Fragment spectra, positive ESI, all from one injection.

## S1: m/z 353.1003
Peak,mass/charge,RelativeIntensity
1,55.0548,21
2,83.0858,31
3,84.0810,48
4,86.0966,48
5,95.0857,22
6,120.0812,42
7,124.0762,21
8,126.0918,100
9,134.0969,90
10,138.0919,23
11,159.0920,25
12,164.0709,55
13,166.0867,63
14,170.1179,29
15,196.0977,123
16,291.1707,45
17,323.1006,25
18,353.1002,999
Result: Small ions: 170.1179 C9H16NO2+, 159.0920 C10H11N2+, 138.0919 C8H12NO+, 134.0969 C9H12N+, 126.0918 C7H12NO+, 124.0762 C7H10NO+, 120.0812 C8H10N+, 95.0857 C7H11+, 86.0966 C5H12N+, 84.0810 C5H10N+, 83.0858 C6H11+, 55.0548 C4H7+. Commonly read as 159.0920 (tryptophan immonium), 120.0812 (phenylalanine immonium), 86.0966 (leucine or isoleucine immonium), though other structures fit.

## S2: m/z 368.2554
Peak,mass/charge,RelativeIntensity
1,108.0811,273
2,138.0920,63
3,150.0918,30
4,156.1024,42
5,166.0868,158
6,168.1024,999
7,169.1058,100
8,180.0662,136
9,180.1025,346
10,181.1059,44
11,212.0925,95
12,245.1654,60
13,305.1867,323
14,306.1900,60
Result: Best ion formula, uncertain: C19H34N3O4+.
Annotated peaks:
  108.0811 C7H10N+
  138.0920 C8H12NO+
  156.1024 C8H14NO2+
  166.0868 C9H12NO2+
  168.1024 C9H14NO2+
  180.0662 C9H10NO3+
  180.1025 C10H14NO2+
  212.0925 C10H14NO4+
  305.1867 C17H25N2O3+ loss of C2H9NO

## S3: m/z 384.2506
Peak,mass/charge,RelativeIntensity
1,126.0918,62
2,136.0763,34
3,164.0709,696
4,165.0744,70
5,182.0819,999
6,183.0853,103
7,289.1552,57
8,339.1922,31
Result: Best ion formula, uncertain: C19H34N3O5+.
Annotated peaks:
  126.0918 C7H12NO+
  164.0709 C9H10NO2+
  182.0819 C9H12NO3+
  289.1552 C16H21N2O3+ loss of C3H13NO2

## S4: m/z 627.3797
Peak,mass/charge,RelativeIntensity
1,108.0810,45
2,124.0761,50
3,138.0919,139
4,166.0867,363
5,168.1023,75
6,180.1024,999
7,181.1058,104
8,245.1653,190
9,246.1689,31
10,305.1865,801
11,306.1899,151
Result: Tentative formulas, best first: C31H55N4O7S+ 0.56. If right, neutral C31H54N4O7S, [M+H]+. Assuming C31H55N4O7S+: fragments: 305.1865 C17H25N2O3+, 245.1653 C15H21N2O+, 180.1024 C10H14NO2+, 168.1023 C9H14NO2+, 166.0867 C9H12NO2+, 138.0919 C8H12NO+, 124.0761 C7H10NO+, 108.0810 C7H10N+.

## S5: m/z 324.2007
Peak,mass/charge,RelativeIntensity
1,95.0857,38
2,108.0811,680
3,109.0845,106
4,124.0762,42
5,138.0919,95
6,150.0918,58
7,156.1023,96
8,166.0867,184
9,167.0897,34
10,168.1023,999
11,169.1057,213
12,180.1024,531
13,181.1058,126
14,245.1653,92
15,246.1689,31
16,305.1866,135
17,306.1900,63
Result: Tentative formulas, best first: C18H30NO2S+ 0.48. Small ions: 166.0867 C9H12NO2+, 156.1023 C8H14NO2+, 150.0918 C9H12NO+, 138.0919 C8H12NO+, 108.0811 C7H10N+.

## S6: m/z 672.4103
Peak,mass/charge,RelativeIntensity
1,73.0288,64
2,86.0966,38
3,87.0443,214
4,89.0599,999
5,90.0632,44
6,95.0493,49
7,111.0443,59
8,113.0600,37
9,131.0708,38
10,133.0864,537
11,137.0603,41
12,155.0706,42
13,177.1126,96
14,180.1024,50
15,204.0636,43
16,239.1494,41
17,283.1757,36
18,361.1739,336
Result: Tentative formulas, best first: C31H63NO12P+ 0.18. Small ions: 133.0864 C6H13O3+, 111.0443 C6H7O2+, 89.0599 C4H9O2+, 87.0443 C4H7O2+, 73.0288 C3H5O2+. Commonly read as 133.0864 (polyethylene glycol unit), 89.0599 (polyethylene glycol unit), though other structures fit.

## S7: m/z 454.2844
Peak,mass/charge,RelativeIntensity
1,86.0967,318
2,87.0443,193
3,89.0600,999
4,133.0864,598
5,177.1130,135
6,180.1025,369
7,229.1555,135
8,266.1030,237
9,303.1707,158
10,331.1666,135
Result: Small ions: 133.0864 C6H13O3+, 89.0600 C4H9O2+, 87.0443 C4H7O2+, 86.0967 C5H12N+. Commonly read as 133.0864 (polyethylene glycol unit), 89.0600 (polyethylene glycol unit), 86.0967 (leucine or isoleucine immonium), though other structures fit.

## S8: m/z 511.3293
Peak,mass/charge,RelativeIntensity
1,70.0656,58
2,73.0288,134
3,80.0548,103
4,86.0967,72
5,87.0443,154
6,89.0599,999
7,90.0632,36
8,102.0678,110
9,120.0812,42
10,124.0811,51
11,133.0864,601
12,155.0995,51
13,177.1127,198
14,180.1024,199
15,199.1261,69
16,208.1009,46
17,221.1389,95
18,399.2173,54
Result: Small ions: 133.0864 C6H13O3+, 89.0599 C4H9O2+, 87.0443 C4H7O2+, 86.0967 C5H12N+, 73.0288 C3H5O2+, 70.0656 C4H8N+. Commonly read as 133.0864 (polyethylene glycol unit), 89.0599 (polyethylene glycol unit), though other structures fit.
